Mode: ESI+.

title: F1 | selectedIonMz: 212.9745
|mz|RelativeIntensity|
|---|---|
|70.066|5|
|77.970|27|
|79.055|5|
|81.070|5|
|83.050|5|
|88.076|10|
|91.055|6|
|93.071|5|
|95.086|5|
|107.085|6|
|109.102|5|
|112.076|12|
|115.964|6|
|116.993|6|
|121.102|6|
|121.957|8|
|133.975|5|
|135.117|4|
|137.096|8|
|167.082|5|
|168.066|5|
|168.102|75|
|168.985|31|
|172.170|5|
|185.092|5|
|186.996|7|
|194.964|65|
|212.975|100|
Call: Precursor loses H2O to 194.964, CO2 to 168.985. RT = 812 s

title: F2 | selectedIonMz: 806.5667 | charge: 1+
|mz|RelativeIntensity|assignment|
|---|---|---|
|71.074|8||
|79.055|6|C6H7+|
|81.071|20|C6H9+|
|83.086|6|C6H11+|
|86.097|58|C5H12N+|
|93.070|7|C7H9+|
|95.086|17|C7H11+|
|97.102|4||
|107.086|4|C8H11+|
|109.102|8|C8H13+|
|121.101|5|C9H13+|
|123.117|3||
|135.117|4||
|146.982|100|C2H5NaO4P+|
|601.519|9||
|623.501|57||
|747.493|37|C41H73NaO8P+ loss of C3H9N|
|806.567|33|precursor|
Call: Ion C44H82NNaO8P+, likely [M+Na]+ of C44H82NO8P; structure open. Confidence 0.82. RT = 824 s

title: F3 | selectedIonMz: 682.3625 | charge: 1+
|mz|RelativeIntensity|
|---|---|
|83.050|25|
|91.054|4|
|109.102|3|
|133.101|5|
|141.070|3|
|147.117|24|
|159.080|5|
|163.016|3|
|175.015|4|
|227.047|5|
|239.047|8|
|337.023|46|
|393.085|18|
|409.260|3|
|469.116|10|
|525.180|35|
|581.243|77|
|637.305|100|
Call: Precursor loses C2H7N to 637.305. Small ions: 147.117 C11H15+, 83.050 C5H7O+. RT = 813 s

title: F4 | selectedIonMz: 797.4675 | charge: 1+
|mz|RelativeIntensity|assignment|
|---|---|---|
|81.071|20|C6H9+|
|85.029|37|C4H5O2+|
|91.039|25|C3H7O3+|
|95.086|56|C7H11+|
|97.029|24|C5H5O2+|
|107.086|30|C8H11+|
|109.102|49|C8H13+|
|119.086|24|C9H11+|
|121.101|28|C9H13+|
|127.039|17|C6H7O3+|
|133.101|24|C10H13+|
|135.117|26|C10H15+|
|141.018|100|C6H5O4+|
|145.049|17|C6H9O4+|
|147.117|24|C11H15+|
|149.133|21|C11H17+|
|161.133|24|C12H17+|
|163.060|19|C6H11O5+|
|163.148|23|C12H19+|
|175.148|22|C13H19+|
|177.164|24|C13H21+|
|189.164|25|C14H21+|
|201.164|17|C15H21+|
|203.179|44|C15H23+|
|215.180|22|C16H23+|
|217.195|22|C16H25+|
|423.362|90|C30H47O+|
|441.372|55|C30H49O2+|
Call: Tentatively Soyasaponin III, CC1(C)CC(O)C2(C)CCC3(C)C(=CCC4C5(C)CCC(OC6OC(C(=O)O)C(O)C(O)C6OC6OC(CO)C(O)C(O)C6O)C(C)(CO)C5CCC43C)C2C1 or a related isomer (C42H68O14, [M+H]+). Confidence 0.52. RT = 805 s.
Candidates for C42H68O14 [M+H]+, with the chance of each: Soyasaponin III, CC1(C)CC(O)C2(C)CCC3(C)C(=CCC4C5(C)CCC(OC6OC(C(=O)O)C(O)C(O)C6OC6OC(CO)C(O)C(O)C6O)C(C)(CO)C5CCC43C)C2C1 (0.15); other (0.85)

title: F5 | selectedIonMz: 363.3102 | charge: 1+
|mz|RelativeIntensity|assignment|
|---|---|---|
|71.086|23|C5H11+|
|73.066|4||
|85.102|20|C6H13+|
|89.060|100||
|90.977|5||
|107.071|10|C4H11O3+|
|133.086|32||
|151.097|4||
|177.112|5||
|195.123|21|C8H19O5+ loss of C12H24|
|226.991|4||
Call: [M+H]+ of C20H42O5; probably 3,6,9,12-Tetraoxatetracosan-1-ol, CCCCCCCCCCCCOCCOCCOCCOCCO or a near isomer. Likely class: Organooxygen compounds. Confidence 0.86. RT = 806 s.
Candidates for C20H42O5 [M+H]+, with the chance of each: 3,6,9,12-Tetraoxatetracosan-1-ol, CCCCCCCCCCCCOCCOCCOCCOCCO (0.86); other (0.14)

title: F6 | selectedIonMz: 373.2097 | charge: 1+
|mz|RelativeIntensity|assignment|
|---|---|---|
|83.086|2|C6H11+|
|95.086|1|C7H11+|
|96.042|3|C3H7NNaO+|
|97.065|1|C6H9O+|
|97.102|2|C7H13+|
|107.086|1||
|111.081|1|C7H11O+|
|121.101|1|C9H13+|
|124.037|14|C4H7NNaO2+|
|175.048|1|C7H8N2NaO2+ loss of C12H22O2|
|193.059|1|C7H10N2NaO3+ loss of C12H20O|
|212.975|2||
|226.990|3||
|290.173|2|C15H25NNaO3+ loss of C4H5NO|
|345.215|20|C18H30N2NaO3+ loss of CO|
|373.210|100|precursor|
Call: Ion formula probably C19H30N2NaO4+. Confidence 0.51. RT = 809 s

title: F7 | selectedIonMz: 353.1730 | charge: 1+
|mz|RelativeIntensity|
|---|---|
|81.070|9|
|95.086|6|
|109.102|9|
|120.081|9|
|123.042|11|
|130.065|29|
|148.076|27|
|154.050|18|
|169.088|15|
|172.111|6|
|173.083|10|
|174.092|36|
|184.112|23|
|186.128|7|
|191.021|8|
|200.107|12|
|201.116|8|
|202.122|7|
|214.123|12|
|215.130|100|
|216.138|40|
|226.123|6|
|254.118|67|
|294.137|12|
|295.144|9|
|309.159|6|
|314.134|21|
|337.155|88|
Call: Reads as calcium adduct ion (CaC13H31NO7+). Confidence 0.60. RT = 808 s

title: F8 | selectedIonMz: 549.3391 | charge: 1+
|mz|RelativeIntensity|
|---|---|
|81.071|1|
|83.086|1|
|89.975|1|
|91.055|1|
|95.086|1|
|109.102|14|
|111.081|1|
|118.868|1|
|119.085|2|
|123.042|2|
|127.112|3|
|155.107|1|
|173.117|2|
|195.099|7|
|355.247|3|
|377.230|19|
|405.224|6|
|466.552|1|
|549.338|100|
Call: Small ions: 173.117 C9H17O3+, 155.107 C9H15O2+, 127.112 C8H15O+, 119.085 C9H11+, 109.102 C8H13+, 95.086 C7H11+, 83.086 C6H11+. RT = 811 s

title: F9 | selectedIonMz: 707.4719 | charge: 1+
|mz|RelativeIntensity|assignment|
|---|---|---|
|81.071|24|C6H9+|
|83.086|15|C6H11+|
|91.055|11|C7H7+|
|93.071|21|C7H9+|
|95.086|39|C7H11+|
|105.071|17|C8H9+|
|107.086|98|C8H11+|
|109.065|15|C7H9O+|
|109.102|30|C8H13+|
|111.081|12|C7H11O+|
|119.086|19|C9H11+|
|121.101|35|C9H13+|
|123.081|33|C8H11O+|
|125.096|100|C8H13O+|
|133.101|18|C10H13+|
|135.081|15|C9H11O+|
|135.117|12|C10H15+|
|137.096|21|C9H13O+|
|139.112|13|C9H15O+|
|149.096|68|C10H13O+|
|153.091|13|C9H13O2+|
|159.117|18|C12H15+|
|167.107|72|C10H15O2+|
|177.128|14|C12H17O+|
|247.169|16|C16H23O2+|
|265.180|56|C16H25O3+|
|657.430|15||
|707.471|54|precursor|
Call: The ion is C40H67O10+. Confidence 0.93. RT = 817 s.
Candidates, with the chance of each: Nigericin, COC1CC(CC2CCC(C)C(C(C)C(=O)O)O2)OC2(OC(C)(C3CCC(C)(C4OC(C5OC(O)(CO)C(C)CC5C)CC4C)O3)CC2C)C1C as [M+H-H2O]+ (0.30); COC1CC(CC2CCC(C)C(C(C)C(=O)O)O2)OC2(OC(C)(C3CCC(C)(C4OC(C5OC(C=O)C(C)CC5C)CC4C)O3)CC2C)C1C as [M+H]+ (0.14); Abierixin, COC1CC(CC(O)CCC(C)C=C(C)C(=O)O)OC2(OC(C)(C3CCC(C)(C4OC(C5OC(O)(CO)C(C)CC5C)CC4C)O3)CC2C)C1C as [M+H-H2O]+ (0.05); other (0.51)

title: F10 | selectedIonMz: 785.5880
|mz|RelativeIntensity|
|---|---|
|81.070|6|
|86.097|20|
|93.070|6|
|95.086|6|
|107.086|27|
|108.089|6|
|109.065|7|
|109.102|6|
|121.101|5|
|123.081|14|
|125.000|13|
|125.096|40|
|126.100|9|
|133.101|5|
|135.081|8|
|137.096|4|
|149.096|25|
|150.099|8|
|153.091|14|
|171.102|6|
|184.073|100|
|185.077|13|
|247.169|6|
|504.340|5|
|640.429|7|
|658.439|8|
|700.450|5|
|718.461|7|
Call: Small ions: 171.102 C9H15O3+, 149.096 C10H13O+, 135.081 C9H11O+, 125.096 C8H13O+, 123.081 C8H11O+, 109.102 C8H13+, 109.065 C7H9O+, 107.086 C8H11+, 95.086 C7H11+, 93.070 C7H9+, 86.097 C5H12N+, 81.070 C6H9+. RT = 797 s

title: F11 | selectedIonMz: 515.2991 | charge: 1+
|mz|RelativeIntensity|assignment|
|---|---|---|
|81.070|4|C6H9+|
|107.874|3||
|111.006|8|C3H4NaO3+|
|123.042|11|C5H8NaO2+|
|146.082|3||
|165.053|3|C7H10NaO3+|
|179.069|3|C8H12NaO3+|
|209.115|16|C10H18NaO3+|
|223.130|6|C11H20NaO3+|
|315.157|27|C17H24NaO4+|
|515.299|100|precursor|
Call: Ion formula probably C28H44NaO7+. Confidence 0.51. RT = 818 s

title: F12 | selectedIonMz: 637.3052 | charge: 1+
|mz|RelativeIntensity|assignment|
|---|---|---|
|83.051|27||
|91.056|5||
|141.072|7||
|147.119|27||
|159.083|4||
|163.018|3||
|175.016|5|C6H8O4P+|
|227.047|5|C10H12O4P+|
|239.047|7|C11H12O4P+|
|337.024|47|C11H15O8P2+|
|393.086|18|C15H23O8P2+|
|413.055|3||
|469.118|11|C21H27O8P2+ loss of C12H24|
|525.181|34|C25H35O8P2+ loss of C8H16|
|581.243|100|C29H43O8P2+ loss of C4H8|
|637.304|36|precursor|
Call: Ion formula probably C33H51O8P2+. Confidence 0.66. RT = 815 s.
Candidates for C33H50O8P2 [M+H]+, with the chance of each: CC(C)(C)c1ccc(OP2(=O)OCC3(CO2)COP(=O)(Oc2ccc(C(C)(C)C)cc2C(C)(C)C)OC3)c(C(C)(C)C)c1 (0.49); other (0.51)

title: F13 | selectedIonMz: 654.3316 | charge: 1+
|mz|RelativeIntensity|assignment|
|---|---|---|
|83.050|24|C5H7O+|
|91.055|4|C7H7+|
|141.070|6|C11H9+|
|147.117|26|C11H15+|
|151.015|4||
|159.081|5|C11H11O+|
|175.016|4|C6H8O4P+|
|227.047|4|C10H12O4P+|
|239.047|8|C11H12O4P+|
|337.024|47|C11H15O8P2+|
|393.086|21|C15H23O8P2+|
|469.117|13|C21H27O8P2+ loss of C12H27N|
|525.180|33|C25H35O8P2+ loss of C8H19N|
|581.243|86|C29H43O8P2+ loss of C4H11N|
|637.306|100|C33H51O8P2+ loss of NH3|
Call: [M+NH4]+ of C33H50O8P2; best candidate, uncertain: CC(C)(C)c1ccc(OP2(=O)OCC3(CO2)COP(=O)(Oc2ccc(C(C)(C)C)cc2C(C)(C)C)OC3)c(C(C)(C)C)c1. Confidence 0.66. RT = 813 s.
Candidates for C33H50O8P2 [M+NH4]+, with the chance of each: CC(C)(C)c1ccc(OP2(=O)OCC3(CO2)COP(=O)(Oc2ccc(C(C)(C)C)cc2C(C)(C)C)OC3)c(C(C)(C)C)c1 (0.66); other (0.34)

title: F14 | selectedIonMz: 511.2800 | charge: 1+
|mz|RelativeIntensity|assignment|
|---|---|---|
|71.086|24|C5H11+|
|81.071|9|C6H9+|
|85.102|20|C6H13+|
|89.060|100||
|90.063|20||
|100.040|17|C4H6NO2+|
|109.102|16|C8H13+|
|123.042|10||
|123.117|9|C9H15+|
|133.086|45||
|134.090|13||
|144.029|12|C5H6NO4+|
|154.050|21|C7H8NO3+|
|177.112|14||
|253.194|11||
|257.267|10||
|283.262|11||
|284.267|14||
|354.198|12|C26H26O+•|
|386.212|16|C26H28NO2+ loss of C3H11NO4|
|394.233|12||
|404.218|20||
|422.226|29||
|439.244|9||
|440.237|18||
|477.269|9||
|495.278|24||
|496.392|15||
Call: Ion C29H39N2O6+, likely [M+H]+ of C29H38N2O6; structure open. A better scan would help confirm this. Confidence 0.75. RT = 798 s

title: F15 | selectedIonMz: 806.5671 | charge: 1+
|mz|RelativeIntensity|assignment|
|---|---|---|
|71.074|7||
|79.055|7|C6H7+|
|81.071|19|C6H9+|
|83.086|6|C6H11+|
|86.097|61|C5H12N+|
|93.070|7|C7H9+|
|95.086|20|C7H11+|
|97.102|5|C7H13+|
|107.086|5|C8H11+|
|109.102|7|C8H13+|
|121.101|6|C9H13+|
|135.117|4||
|146.982|100|C2H5NaO4P+|
|601.518|10|C37H70NaO4+|
|623.501|62||
|747.493|40|C41H73NaO8P+ loss of C3H9N|
|806.568|35|precursor|
Call: Ion C44H82NNaO8P+, likely [M+Na]+ of C44H82NO8P; structure open. Likely class: Glycerophospholipids. Confidence 0.82. RT = 800 s

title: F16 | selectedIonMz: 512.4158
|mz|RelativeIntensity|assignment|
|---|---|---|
|71.086|23|C5H11+|
|73.066|6|C4H9O+|
|85.102|19|C6H13+|
|89.060|100|C4H9O2+|
|91.055|7|C7H7+|
|100.040|19||
|109.101|10|C8H13+|
|133.086|52|C6H13O3+|
|144.029|8||
|154.050|10|C7H8NO3+|
|177.112|15|C8H17O4+|
|252.183|9||
|256.264|14|C16H34NO+|
|257.248|9|C16H33O2+|
|270.194|8||
|280.178|6||
|283.263|13||
|322.188|8||
|327.201|10|C14H31O8+ loss of C12H27N|
|353.194|14||
|375.215|8||
|393.225|13||
|403.211|10||
|421.220|32||
|439.231|21||
|476.260|7||
|494.273|23||
|495.389|14|C26H55O8+ loss of NH3|
Call: Ion C26H58NO8+, likely [M+NH4]+ of C26H54O8; structure open. Confidence 0.79. RT = 800 s.
Candidates for C26H54O8 [M+NH4]+, with the chance of each: Dodecylheptaglycol, CCCCCCCCCCCCOCCOCCOCCOCCOCCOCCOCCO (0.38); CCCCCCOCCOCCOCCOCCOCCOCCOCCOCCCCCC (0.04); other (0.58)

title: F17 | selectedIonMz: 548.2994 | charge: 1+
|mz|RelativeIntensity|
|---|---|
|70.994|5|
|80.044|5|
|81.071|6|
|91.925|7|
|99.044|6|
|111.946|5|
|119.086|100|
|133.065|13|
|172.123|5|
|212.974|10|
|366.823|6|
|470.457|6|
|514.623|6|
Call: Small ions: 119.086 C9H11+, 99.044 C5H7O2+. RT = 819 s

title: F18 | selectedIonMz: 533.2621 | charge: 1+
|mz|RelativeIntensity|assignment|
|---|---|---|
|81.070|34|C6H9+|
|95.086|91|C7H11+|
|109.102|76|C8H13+|
|121.103|22||
|123.042|23|C5H8NaO2+|
|127.112|51|C8H15O+|
|137.097|24|C9H13O+|
|150.014|21||
|173.119|22||
|181.084|31|C8H14NaO3+|
|335.221|36||
|363.215|78|C19H32NaO5+ loss of C10H6N2O|
|377.230|100||
|391.209|41|C20H32NaO6+ loss of C9H6N2|
|517.265|70||
Call: Ion C29H38N2NaO6+, likely [M+Na]+ of C29H38N2O6; structure open. This ion alone may not settle the call. Confidence 0.75. RT = 798 s

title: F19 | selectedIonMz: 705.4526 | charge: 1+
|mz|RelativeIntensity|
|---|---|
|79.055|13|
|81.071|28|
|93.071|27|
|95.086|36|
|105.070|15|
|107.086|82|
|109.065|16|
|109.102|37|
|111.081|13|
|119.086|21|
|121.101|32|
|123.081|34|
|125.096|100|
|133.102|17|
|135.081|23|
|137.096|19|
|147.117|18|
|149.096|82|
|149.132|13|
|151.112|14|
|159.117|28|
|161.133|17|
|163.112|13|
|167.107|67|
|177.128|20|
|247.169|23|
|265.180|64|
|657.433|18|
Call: Small ions: 163.112 C11H15O+, 161.133 C12H17+, 159.117 C12H15+, 151.112 C10H15O+, 149.096 C10H13O+, 147.117 C11H15+, 137.096 C9H13O+, 135.081 C9H11O+, 133.102 C10H13+, 125.096 C8H13O+, 123.081 C8H11O+, 121.101 C9H13+, 119.086 C9H11+, 111.081 C7H11O+, 109.102 C8H13+, 109.065 C7H9O+, 107.086 C8H11+, 105.070 C8H9+, 95.086 C7H11+, 81.071 C6H9+. Ranked ion formulas (unconfirmed): C35H65N2O12+ (96% of fragment height); C47H61O5+ (96% of fragment height). RT = 821 s

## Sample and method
Organism: Streptomyces clavuligerus
Strain: ATCC 27064
Dataset: Streptomyces clavuligerus Lab
